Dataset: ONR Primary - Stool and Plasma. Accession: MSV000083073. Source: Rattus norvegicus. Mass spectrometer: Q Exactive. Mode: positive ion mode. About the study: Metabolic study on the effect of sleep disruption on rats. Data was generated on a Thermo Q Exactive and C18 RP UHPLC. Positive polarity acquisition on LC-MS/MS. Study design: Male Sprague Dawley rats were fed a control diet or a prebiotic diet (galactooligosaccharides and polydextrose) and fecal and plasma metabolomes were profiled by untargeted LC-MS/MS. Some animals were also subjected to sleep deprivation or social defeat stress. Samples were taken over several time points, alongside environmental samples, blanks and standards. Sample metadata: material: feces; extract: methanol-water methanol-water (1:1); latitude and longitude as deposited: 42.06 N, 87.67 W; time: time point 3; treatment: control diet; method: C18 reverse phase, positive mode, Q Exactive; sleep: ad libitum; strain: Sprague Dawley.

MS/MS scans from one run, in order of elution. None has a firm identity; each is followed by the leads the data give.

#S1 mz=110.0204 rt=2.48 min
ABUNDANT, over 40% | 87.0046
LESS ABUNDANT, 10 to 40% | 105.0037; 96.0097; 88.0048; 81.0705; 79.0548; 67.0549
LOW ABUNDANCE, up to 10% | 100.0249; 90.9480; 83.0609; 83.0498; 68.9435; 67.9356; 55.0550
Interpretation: Probably not a sample metabolite as such: magnesium adduct ion, MgC2H4N3O+.

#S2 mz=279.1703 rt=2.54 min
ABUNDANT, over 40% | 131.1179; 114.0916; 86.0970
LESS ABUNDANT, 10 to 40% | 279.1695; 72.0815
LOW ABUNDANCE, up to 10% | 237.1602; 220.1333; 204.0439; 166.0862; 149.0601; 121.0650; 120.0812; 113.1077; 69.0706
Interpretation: Tentatively H-Leu-Phe-OH, CC(C)CC(N)C(=O)NC(Cc1ccccc1)C(=O)O or a related isomer (C15H22N2O3, [M+H]+). This scan alone may not settle the call.
Possible structures for C15H22N2O3 [M+H]+ (probability): H-Leu-Phe-OH, CC(C)CC(N)C(=O)NC(Cc1ccccc1)C(=O)O: 47%; H-Ile-Phe, CCC(C)C(N)C(=O)NC(Cc1ccccc1)C(=O)O: 6%; none of these: 47%
Fragment ions: 279.1695 precursor; 237.1602 C13H21N2O2+ loss of C2H2O; 220.1333 C13H18NO2+ loss of C2H5NO; 166.0862 C9H12NO2+ loss of C6H11NO; 149.0601 C9H9O2+ loss of C6H14N2O; 131.1179 C6H15N2O+ loss of C9H8O2; 121.0650 C8H9O+ loss of C7H14N2O2; 120.0812 C8H10N+ loss of C7H13NO3; 114.0916 C6H12NO+ loss of C9H11NO2; 113.1077 C6H13N2+ loss of C9H10O3; 86.0970 C5H12N+ loss of C10H11NO3; 72.0815 C4H10N+; 69.0706 C5H9+

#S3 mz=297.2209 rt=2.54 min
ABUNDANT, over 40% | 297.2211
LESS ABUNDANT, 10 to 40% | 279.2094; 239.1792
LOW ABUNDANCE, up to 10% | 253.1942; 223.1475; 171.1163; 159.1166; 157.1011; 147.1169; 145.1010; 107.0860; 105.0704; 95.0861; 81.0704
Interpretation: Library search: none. Formula: undetermined. By mass alone: 159.1166 C12H15+, 157.1011 C12H13+, 147.1169 C11H15+, 145.1010 C11H13+, 107.0860 C8H11+, 105.0704 C8H9+, 95.0861 C7H11+, 81.0704 C6H9+.

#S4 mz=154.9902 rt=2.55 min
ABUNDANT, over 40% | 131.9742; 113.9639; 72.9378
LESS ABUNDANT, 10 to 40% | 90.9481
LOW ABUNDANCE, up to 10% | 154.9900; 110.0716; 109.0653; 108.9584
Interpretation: Reads as inorganic or metal-containing ion.

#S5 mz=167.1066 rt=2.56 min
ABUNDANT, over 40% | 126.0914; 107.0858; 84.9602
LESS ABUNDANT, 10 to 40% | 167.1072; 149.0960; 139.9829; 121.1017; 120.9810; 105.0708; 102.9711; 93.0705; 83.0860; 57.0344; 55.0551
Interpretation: Composition C10H15O2+; not identified further. This scan alone may not settle the call.
Fragment ions: 167.1072 precursor; 149.0960 C10H13O+ loss of H2O; 121.1017 C9H13+ loss of CH2O2; 107.0858 C8H11+ loss of C2H4O2; 105.0708 C8H9+ loss of C2H6O2; 93.0705 C7H9+ loss of C3H6O2; 83.0860 C6H11+ loss of C4H4O2; 57.0344 C3H5O+ loss of C7H10O; 55.0551 C4H7+ loss of C6H8O2

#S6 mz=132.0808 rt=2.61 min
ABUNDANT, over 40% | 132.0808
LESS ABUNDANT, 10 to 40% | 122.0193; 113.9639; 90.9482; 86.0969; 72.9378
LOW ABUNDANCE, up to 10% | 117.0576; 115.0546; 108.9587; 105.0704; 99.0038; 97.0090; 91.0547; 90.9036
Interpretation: Tentative composition C9H10N+.

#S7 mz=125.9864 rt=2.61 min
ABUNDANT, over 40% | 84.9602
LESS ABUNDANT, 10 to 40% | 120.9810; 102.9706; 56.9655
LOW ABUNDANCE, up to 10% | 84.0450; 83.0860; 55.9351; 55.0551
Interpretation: Probably not a sample metabolite as such: calcium adduct ion, CaC3H4NO2+.

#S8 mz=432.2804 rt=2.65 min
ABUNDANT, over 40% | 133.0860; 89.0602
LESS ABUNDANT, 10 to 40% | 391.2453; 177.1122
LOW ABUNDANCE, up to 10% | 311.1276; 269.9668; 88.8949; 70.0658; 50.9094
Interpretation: Likely Nonaethylene glycol, OCCOCCOCCOCCOCCOCCOCCOCCOCCO (C18H38O10, [M+NH4]+).
Possible structures for C18H38O10 [M+NH4]+ (probability): Nonaethylene glycol, OCCOCCOCCOCCOCCOCCOCCOCCOCCO: 84%; none of these: 16%
Fragment ions: 177.1122 C8H17O4+ (*CCOCCOCCOCCO); 133.0860 C6H13O3+ (*CCOCCOCCO); 89.0602 C4H9O2+ (*CCOCCO)

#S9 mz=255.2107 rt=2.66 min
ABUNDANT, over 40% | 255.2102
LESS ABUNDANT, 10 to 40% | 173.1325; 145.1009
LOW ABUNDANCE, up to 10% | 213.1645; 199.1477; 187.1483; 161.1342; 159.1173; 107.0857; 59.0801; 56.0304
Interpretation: C19H27+; most likely C19H30O2 as [M+H-2H2O]+. No structure assigned.
Possible structures for C19H30O2 [M+H-2H2O]+ (probability): Androsterone, CC12CCC3C(CCC4CC(O)CCC43C)C1CCC2=O: 30%; CC12C=CCC1C1C(O)CC3CC(O)CCC3(C)C1CC2: 5%; none of these: 65%
Fragment ions: 255.2102 precursor; 213.1645 C16H21+ loss of C3H6; 199.1477 C15H19+ loss of C4H8; 187.1483 C14H19+ loss of C5H8; 173.1325 C13H17+ loss of C6H10; 159.1173 C12H15+ loss of C7H12; 145.1009 C11H13+ loss of C8H14; 107.0857 C8H11+ loss of C11H16

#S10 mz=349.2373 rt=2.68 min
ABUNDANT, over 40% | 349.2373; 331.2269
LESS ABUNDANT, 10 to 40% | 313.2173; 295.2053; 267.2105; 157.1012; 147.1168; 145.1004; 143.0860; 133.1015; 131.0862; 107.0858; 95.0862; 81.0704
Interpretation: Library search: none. Formula: undetermined. Precursor loses H2O to 331.2269, 2 H2O to 313.2173, 3 H2O to 295.2053. By mass alone: 157.1012 C12H13+, 147.1168 C11H15+, 143.0860 C11H11+, 133.1015 C10H13+, 131.0862 C10H11+, 107.0858 C8H11+, 95.0862 C7H11+, 81.0704 C6H9+.

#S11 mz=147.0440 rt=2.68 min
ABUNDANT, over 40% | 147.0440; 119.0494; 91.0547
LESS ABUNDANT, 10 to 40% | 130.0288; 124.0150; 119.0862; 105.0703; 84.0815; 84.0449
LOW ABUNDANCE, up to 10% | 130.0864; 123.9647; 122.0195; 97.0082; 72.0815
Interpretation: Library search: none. Formula: undetermined. Precursor loses CO to 119.0494. By mass alone: 91.0547 C7H7+, 84.0449 C4H6NO+.

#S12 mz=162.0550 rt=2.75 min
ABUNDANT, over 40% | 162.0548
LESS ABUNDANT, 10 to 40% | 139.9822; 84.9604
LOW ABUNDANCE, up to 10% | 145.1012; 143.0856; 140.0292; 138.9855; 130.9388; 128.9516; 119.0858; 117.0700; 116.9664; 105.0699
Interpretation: Tentative composition C9H8NO2+. This scan alone may not settle the call.

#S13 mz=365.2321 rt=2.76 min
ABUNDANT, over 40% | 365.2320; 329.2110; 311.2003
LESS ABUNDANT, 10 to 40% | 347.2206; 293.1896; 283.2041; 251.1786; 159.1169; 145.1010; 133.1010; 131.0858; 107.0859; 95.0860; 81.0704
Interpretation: C21H33O5+; most likely C21H32O5 as [M+H]+. No structure assigned.
Possible structures for C21H32O5 [M+H]+ (probability): 3a,11b,21-Trihydroxy-20-oxo-5b-pregnan-18-al, CC12CCC(O)CC1CCC1C2C(O)CC2(C=O)C(C(=O)CO)CCC12: 27%; Tetrahydrocortisone, CC12CCC(O)CC1CCC1C2C(=O)CC2(C)C1CCC2(O)C(=O)CO: 16%; Tetrahydroaldosterone, CC12CCC(O)CC1CCC1C2C2CC3(C(O)O2)C(C(=O)CO)CCC13: 5%; none of these: 52%
Fragment ions: 365.2320 precursor; 329.2110 C21H29O3+ loss of 2 H2O; 311.2003 C21H27O2+ loss of 3 H2O; 293.1896 C21H25O+ loss of H8O4; 159.1169 C12H15+; 145.1010 C11H13+; 133.1010 C10H13+; 131.0858 C10H11+; 107.0859 C8H11+; 95.0860 C7H11+; 81.0704 C6H9+

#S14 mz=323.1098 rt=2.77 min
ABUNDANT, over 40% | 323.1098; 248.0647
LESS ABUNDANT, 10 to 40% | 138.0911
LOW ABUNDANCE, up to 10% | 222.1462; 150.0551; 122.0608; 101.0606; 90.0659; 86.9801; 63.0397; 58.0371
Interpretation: Tentative composition C14H20NaO7+. This ion alone may not settle the call.

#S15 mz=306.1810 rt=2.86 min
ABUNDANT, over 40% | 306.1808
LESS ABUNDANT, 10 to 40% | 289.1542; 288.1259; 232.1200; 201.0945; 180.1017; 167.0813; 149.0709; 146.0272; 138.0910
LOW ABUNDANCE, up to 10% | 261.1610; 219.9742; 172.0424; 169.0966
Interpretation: Tentative composition C16H24N3O3+.
Fragment ions: 306.1808 precursor; 289.1542 C16H21N2O3+ loss of NH3; 261.1610 C15H21N2O2+ loss of CH3NO; 232.1200 C13H16N2O2+•; 180.1017 C10H14NO2+ loss of C6H10N2O; 169.0966 C8H13N2O2+ loss of C8H11NO; 167.0813 C8H11N2O2+ loss of C8H13NO; 149.0709 C8H9N2O+ loss of C8H15NO2; 138.0910 C8H12NO+ loss of C8H12N2O2

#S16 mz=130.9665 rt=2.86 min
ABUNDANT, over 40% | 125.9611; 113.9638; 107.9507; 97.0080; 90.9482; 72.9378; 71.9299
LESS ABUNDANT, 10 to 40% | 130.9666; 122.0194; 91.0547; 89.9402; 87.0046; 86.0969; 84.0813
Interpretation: Probably not a sample metabolite as such: iron adduct ion, FeC2H5NO2+.

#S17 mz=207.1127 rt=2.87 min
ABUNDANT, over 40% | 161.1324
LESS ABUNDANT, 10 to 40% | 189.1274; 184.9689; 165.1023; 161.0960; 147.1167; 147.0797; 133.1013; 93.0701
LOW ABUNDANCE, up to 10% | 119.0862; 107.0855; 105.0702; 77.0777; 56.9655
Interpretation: Composition C11H15N2O2+; not identified further. This scan alone may not settle the call. Some main peaks are unassigned, so the spectrum may be mixed.

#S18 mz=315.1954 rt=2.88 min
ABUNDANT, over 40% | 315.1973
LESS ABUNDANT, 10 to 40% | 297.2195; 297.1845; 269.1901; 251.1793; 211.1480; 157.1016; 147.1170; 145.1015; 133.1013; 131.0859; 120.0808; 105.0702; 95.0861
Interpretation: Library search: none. Formula: undetermined. Precursor loses H2O to 297.1845, CH2O2 to 269.1901, CH2O2 + H2O to 251.1793. By mass alone: 157.1016 C12H13+, 147.1170 C11H15+, 145.1015 C11H13+, 133.1013 C10H13+, 131.0859 C10H11+, 120.0808 C8H10N+, 105.0702 C8H9+, 95.0861 C7H11+.

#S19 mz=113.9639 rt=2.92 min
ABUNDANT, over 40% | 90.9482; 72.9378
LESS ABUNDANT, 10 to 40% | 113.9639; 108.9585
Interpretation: Probably not a sample metabolite as such: iron adduct ion, FeC2H4NO+.

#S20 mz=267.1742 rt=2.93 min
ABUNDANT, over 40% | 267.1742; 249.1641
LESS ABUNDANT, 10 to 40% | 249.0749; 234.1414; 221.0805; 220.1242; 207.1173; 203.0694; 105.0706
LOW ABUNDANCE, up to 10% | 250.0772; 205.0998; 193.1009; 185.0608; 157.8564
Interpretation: C19H23O+; most likely C19H22O as [M+H]+. No structure assigned.
Fragment ions: 267.1742 precursor; 249.1641 C19H21+ loss of H2O; 234.1414 C18H18+•; 220.1242 C17H16+•; 207.1173 C16H15+ loss of C3H8O; 193.1009 C15H13+ loss of C4H10O; 105.0706 C8H9+ loss of C11H14O

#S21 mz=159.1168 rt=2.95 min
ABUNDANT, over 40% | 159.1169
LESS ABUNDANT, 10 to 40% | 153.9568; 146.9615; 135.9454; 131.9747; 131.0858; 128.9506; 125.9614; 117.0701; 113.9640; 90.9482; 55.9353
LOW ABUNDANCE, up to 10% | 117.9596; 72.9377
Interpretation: Composition C12H15+; not identified further. This scan alone may not settle the call. Some main peaks are unassigned, so the spectrum may be mixed.

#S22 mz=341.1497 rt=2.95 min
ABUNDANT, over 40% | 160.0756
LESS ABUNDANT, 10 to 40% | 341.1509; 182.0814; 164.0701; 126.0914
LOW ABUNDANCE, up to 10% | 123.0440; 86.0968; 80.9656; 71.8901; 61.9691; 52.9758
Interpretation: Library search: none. Formula candidates: C19H21N2O4+ (score 0.83, explains 65%). If right, neutral C19H20N2O4, [M+H]+. Assuming C19H21N2O4+: fragment formulas: 182.0814 C9H12NO3+, 164.0701 C9H10NO2+, 160.0756 C10H10NO+, 126.0914 C7H12NO+, 123.0440 C7H7O2+, 86.0968 C5H12N+.

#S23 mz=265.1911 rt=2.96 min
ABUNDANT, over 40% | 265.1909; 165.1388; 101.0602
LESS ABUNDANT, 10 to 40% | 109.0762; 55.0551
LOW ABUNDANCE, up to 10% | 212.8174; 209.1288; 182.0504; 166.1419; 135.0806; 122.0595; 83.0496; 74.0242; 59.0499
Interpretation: Tentative composition C15H25N2O2+.
Fragment ions: 265.1909 precursor; 209.1288 C11H17N2O2+ loss of C4H8; 165.1388 C10H17N2+ loss of C5H8O2; 135.0806 C9H11O+ loss of C6H14N2O; 122.0595 C7H8NO+ loss of C8H17NO; 109.0762 C6H9N2+ loss of C9H16O2; 101.0602 C5H9O2+ loss of C10H16N2; 83.0496 C5H7O+ loss of C10H18N2O; 74.0242 C2H4NO2+ loss of C13H21N; 59.0499 C3H7O+; 55.0551 C4H7+

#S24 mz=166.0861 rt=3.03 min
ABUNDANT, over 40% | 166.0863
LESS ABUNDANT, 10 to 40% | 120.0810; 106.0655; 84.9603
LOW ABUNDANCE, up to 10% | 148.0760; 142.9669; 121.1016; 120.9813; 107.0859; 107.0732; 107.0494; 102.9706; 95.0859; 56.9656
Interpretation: C9H12NO2+; most likely C9H11NO2 as [M+H]+. No structure assigned.
Possible structures for C9H11NO2 [M+H]+ (probability): 3-(4-Aminophenyl)propionic acid, Nc1ccc(CCC(=O)O)cc1: 36%; 3-(3-aminophenyl)propanoic acid, Nc1cccc(CCC(=O)O)c1: 3%; none of these: 61%
Fragment ions: 166.0863 precursor; 148.0760 C9H10NO+ loss of H2O; 120.0810 C8H10N+ loss of CH2O2; 107.0859 C8H11+ loss of CHNO2; 107.0732 C7H9N+•; 107.0494 C7H7O+ loss of C2H5NO; 106.0655 C7H8N+ loss of C2H4O2; 95.0859 C7H11+ loss of C2HNO2

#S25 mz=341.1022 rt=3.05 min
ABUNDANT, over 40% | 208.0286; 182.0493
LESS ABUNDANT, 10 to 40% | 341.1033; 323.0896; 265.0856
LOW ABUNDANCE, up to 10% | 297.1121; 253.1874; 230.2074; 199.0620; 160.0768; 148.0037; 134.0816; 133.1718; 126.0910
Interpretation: Composition C19H17O6+; not identified further. This scan alone may not settle the call. Some main peaks are unassigned, so the spectrum may be mixed.

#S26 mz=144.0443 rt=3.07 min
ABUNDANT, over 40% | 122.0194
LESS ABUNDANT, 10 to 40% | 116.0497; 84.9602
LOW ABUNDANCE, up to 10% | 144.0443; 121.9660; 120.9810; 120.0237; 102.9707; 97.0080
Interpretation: Tentative composition C9H6NO+. This scan alone may not settle the call. Some main peaks are unassigned, so the spectrum may be mixed.

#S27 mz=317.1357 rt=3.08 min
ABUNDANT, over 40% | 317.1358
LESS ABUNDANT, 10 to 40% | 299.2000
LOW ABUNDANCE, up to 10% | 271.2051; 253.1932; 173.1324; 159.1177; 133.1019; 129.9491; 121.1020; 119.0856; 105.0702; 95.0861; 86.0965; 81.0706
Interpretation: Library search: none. Formula: undetermined. By mass alone: 173.1324 C13H17+, 119.0856 C9H11+, 105.0702 C8H9+, 95.0861 C7H11+, 86.0965 C5H12N+.

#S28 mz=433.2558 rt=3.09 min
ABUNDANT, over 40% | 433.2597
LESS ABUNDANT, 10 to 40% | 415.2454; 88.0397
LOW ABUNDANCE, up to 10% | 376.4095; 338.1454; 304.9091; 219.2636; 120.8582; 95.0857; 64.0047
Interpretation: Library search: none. Formula: undetermined. Precursor loses H2O to 415.2454. By mass alone: 95.0857 C7H11+, 88.0397 C3H6NO2+.

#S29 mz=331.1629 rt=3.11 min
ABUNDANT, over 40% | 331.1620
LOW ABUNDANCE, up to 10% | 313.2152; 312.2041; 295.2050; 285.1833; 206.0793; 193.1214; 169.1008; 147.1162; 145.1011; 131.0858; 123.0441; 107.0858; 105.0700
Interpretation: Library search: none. Formula: undetermined. By mass alone: 145.1011 C11H13+, 131.0858 C10H11+, 123.0441 C7H7O2+, 107.0858 C8H11+, 105.0700 C8H9+.
